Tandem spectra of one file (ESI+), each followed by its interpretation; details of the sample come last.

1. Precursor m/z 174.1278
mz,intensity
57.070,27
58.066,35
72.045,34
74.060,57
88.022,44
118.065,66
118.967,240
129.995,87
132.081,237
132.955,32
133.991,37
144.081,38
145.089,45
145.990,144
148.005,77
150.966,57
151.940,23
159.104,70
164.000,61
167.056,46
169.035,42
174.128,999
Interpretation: Precursor loses C3H6 to 132.081, C4H8 to 118.065. Fragment formulas: 144.081 C10H10N+, 132.081 C9H10N+, 118.065 C8H8N+, 58.066 C3H8N+, 57.070 C4H9+. Ion C12H16N+, likely [M+H]+ of C12H15N; structure open. Elutes at 14.8 min.

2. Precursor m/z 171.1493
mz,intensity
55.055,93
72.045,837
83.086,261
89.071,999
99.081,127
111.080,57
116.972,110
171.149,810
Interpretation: Assigned ions: 89.071 C3H9N2O+, 72.045 C3H6NO+. Ion C9H19N2O+, likely [M+H]+ of C9H18N2O; structure open. Estimated probability 0.89. Elutes at 14.9 min.
Candidates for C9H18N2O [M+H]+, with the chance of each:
- 3-Cyclohexyl-1,1-dimethylurea, CN(C)C(=O)NC1CCCCC1 28%
- not listed 72%

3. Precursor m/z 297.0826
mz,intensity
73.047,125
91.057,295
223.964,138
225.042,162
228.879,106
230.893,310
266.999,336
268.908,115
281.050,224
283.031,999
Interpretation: Likely iron adduct ion: FeC10H25O4S+. Estimated probability 0.68. Elutes at 14.9 min.

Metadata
Mass spectrometer: Q Exactive HF
Preparation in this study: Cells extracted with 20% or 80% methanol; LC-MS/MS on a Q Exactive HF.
Run type: pooled QC
Project: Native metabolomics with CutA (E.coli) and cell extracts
